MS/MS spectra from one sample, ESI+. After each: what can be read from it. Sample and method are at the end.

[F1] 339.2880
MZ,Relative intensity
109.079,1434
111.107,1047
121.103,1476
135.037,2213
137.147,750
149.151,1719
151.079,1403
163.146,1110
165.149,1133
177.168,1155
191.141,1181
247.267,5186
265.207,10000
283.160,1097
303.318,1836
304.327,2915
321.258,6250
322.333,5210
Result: Ion formula C21H39O3+; adduct and structure open. This scan alone may not settle the call. Some main peaks are unassigned, so the spectrum may be mixed. tR 79.3 min.

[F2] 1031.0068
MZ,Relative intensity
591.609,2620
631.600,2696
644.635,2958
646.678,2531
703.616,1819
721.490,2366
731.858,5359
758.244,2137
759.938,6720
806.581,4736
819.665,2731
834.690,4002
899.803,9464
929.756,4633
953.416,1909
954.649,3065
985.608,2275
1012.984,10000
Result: Best ion formula, uncertain: C67H132NO5+. tR 77.3 min.

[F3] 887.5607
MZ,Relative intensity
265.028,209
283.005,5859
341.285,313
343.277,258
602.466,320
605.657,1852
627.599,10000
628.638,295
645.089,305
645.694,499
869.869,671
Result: A weak lead: PI 38:4, C47H83O13P, [M+H]+. This scan alone may not settle the call. Estimated probability 0.61. tR 78.2 min.

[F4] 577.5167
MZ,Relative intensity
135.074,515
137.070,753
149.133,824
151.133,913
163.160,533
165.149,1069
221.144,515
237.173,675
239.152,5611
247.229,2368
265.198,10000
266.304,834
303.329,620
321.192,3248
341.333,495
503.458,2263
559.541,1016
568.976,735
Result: Best ion formula, uncertain: C37H69O4+. This scan alone may not settle the call. Some main peaks are unassigned, so the spectrum may be mixed. tR 78.3 min.

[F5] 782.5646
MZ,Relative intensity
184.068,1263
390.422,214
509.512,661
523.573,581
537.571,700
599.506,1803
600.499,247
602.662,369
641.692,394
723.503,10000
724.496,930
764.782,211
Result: Ion formula C42H82NNaO8P+; adduct and structure open. Some main peaks are unassigned, so the spectrum may be mixed. tR 78.6 min.

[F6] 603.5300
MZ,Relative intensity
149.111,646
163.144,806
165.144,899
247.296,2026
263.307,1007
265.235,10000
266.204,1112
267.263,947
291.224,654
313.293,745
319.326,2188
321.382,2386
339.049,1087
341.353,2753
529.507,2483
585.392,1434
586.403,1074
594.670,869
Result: Best ion formula, uncertain: C39H71O4+. This scan alone may not settle the call. Some main peaks are unassigned, so the spectrum may be mixed. tR 77.9 min.

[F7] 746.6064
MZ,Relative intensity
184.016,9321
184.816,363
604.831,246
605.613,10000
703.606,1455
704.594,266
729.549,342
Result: Mass differences fit HNCO to 703.606. Ranked ion formulas (unconfirmed): C42H85NO7P+ (76% of fragment height). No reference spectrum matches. tR 77.8 min.

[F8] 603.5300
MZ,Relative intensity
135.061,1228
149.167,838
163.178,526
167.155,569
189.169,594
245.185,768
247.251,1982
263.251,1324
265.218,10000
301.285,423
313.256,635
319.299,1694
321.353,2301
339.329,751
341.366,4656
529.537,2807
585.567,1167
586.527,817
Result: Best ion formula, uncertain: C39H71O4+. Estimated probability 0.58. tR 78.9 min.
Peak assignments: m/z 265.218 C17H29O2+ | m/z 301.285 C22H37+ | m/z 319.299 C22H39O+ | m/z 321.353 C23H45+ | m/z 339.329 C22H43O2+ | m/z 529.537 C37H69O+ loss of C2H2O3

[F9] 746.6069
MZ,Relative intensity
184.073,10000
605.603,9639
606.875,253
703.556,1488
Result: A weak lead: PC O-34:1, C42H84NO7P, [M+H]+. Estimated probability 0.57. tR 78.9 min.
Peak assignments: m/z 703.556 C40H80O7P+ loss of C2H5N

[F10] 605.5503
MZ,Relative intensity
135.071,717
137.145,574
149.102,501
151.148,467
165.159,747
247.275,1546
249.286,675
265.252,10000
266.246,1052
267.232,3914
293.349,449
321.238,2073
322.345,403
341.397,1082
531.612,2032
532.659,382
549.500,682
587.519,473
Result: Best ion formula, uncertain: C39H73O4+. Estimated probability 0.58. tR 77.4 min.
Peak assignments: m/z 151.148 C11H19+ | m/z 265.252 C18H33O+ | m/z 267.232 C17H31O2+ | m/z 321.238 C20H33O3+

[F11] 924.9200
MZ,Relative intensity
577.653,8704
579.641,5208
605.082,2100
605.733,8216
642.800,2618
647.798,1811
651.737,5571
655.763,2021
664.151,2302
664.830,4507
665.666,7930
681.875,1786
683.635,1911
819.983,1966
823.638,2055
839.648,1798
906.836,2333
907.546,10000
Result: Best ion formula, uncertain: C59H120NO5+. What was isolated is the M+2 isotope of that ion. tR 77.3 min.

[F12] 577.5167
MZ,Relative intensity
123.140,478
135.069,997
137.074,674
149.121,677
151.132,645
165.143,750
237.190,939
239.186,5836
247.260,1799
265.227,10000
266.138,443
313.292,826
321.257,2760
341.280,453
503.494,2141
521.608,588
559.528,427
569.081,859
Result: Best ion formula, uncertain: C37H69O4+. This scan alone may not settle the call. Some main peaks are unassigned, so the spectrum may be mixed. tR 79.4 min.

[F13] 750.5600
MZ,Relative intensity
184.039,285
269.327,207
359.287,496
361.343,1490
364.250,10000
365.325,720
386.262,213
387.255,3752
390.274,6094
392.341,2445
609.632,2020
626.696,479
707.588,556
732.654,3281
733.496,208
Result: Best ion formula, uncertain: C40H81NO9P+. This scan alone may not settle the call. Estimated probability 0.70. tR 77.5 min.
Peak assignments: m/z 361.343 C25H45O+ | m/z 364.250 C21H34NO4+

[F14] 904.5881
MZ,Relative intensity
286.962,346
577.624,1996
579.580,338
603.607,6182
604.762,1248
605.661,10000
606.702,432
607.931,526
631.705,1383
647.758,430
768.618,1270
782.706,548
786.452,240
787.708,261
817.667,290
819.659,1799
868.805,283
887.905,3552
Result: Best ion formula, uncertain: C47H87NO13P+. tR 77.6 min.

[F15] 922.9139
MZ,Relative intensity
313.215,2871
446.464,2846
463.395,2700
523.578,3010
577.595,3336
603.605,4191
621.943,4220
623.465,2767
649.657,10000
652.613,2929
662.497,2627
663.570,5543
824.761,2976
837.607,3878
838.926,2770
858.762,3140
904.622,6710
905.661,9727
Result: Best ion formula, uncertain: C59H120NO5+. This scan alone may not settle the call. tR 77.9 min.

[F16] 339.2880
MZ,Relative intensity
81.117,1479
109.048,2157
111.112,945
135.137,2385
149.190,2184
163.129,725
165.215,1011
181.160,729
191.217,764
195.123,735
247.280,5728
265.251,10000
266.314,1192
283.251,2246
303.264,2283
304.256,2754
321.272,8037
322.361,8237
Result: Best ion formula, uncertain: C21H39O3+. This scan alone may not settle the call. Some main peaks are unassigned, so the spectrum may be mixed. tR 78.3 min.

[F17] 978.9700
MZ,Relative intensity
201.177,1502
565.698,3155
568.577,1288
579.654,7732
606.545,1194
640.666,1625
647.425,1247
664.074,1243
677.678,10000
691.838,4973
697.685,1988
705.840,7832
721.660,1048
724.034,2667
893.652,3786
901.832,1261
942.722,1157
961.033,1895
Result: Best ion formula, uncertain: C63H126NO5+. What was isolated is the M+2 isotope of that ion. tR 77.1 min.

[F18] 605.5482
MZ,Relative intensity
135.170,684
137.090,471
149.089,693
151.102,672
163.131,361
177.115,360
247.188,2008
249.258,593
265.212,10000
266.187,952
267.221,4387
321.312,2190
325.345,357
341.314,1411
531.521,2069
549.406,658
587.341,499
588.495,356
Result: Ion formula C39H73O4+; adduct and structure open. This scan alone may not settle the call. tR 78.5 min.

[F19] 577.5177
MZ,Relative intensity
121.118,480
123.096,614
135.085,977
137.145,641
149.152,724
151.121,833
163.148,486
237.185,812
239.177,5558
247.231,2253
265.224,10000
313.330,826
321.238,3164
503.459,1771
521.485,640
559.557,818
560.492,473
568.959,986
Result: Ion formula C37H69O4+; adduct and structure open. This scan alone may not settle the call. tR 77.2 min.

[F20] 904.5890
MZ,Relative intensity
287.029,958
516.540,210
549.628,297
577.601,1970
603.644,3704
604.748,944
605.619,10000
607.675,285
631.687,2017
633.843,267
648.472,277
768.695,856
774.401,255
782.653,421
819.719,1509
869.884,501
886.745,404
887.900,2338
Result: A weak lead: PI 38:4, C47H83O13P, [M+NH4]+. Estimated probability 0.58. tR 78.7 min.
Peak assignments: m/z 287.029 C11H12O7P+ | m/z 603.644 C42H83O+

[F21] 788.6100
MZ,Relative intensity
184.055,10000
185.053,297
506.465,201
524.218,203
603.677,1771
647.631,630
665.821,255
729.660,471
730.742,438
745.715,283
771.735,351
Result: Best ion formula, uncertain: C44H87NO8P+. This scan alone may not settle the call. Some main peaks are unassigned, so the spectrum may be mixed. tR 78.0 min.

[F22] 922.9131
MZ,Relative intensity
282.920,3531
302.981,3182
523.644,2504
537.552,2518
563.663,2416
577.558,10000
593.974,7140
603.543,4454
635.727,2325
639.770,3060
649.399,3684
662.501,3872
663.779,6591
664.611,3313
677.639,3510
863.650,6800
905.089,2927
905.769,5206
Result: Best ion formula, uncertain: C59H120NO5+. This scan alone may not settle the call. Some main peaks are unassigned, so the spectrum may be mixed. tR 76.9 min.

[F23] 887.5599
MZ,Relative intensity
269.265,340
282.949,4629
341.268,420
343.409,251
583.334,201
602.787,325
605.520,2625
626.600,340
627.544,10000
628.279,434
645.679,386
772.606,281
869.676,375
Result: Ion C45H85NaO13P+, likely [M+Na]+ of C45H85O13P; structure open. Class: Glycerophospholipids. This scan alone may not settle the call. Estimated probability 0.92. tR 79.3 min.

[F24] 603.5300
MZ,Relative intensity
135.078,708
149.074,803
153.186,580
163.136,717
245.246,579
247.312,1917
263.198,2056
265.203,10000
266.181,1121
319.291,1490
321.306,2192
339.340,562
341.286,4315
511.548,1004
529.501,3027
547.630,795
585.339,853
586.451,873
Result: Best ion formula, uncertain: C39H71O4+. This scan alone may not settle the call. Some main peaks are unassigned, so the spectrum may be mixed. tR 79.9 min.

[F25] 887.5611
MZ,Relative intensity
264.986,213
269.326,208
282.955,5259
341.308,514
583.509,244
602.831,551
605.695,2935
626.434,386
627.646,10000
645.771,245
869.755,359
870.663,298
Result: A weak lead: PI 38:4, C47H83O13P, [M+H]+. This scan alone may not settle the call. Estimated probability 0.68. tR 77.1 min.
Peak assignments: m/z 341.308 C21H41O3+

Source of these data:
Sample origin: Homo sapiens
Instrument: LTQ Orbitrap Velos
Preparation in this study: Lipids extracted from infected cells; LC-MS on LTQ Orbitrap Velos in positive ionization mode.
This injection: material: cells; treatment: mock infection; dose: MOI 5; time: 60 h post-infection; strain: 2B4; method: lipidomics, positive ionization, LTQ Orbitrap Velos
Project: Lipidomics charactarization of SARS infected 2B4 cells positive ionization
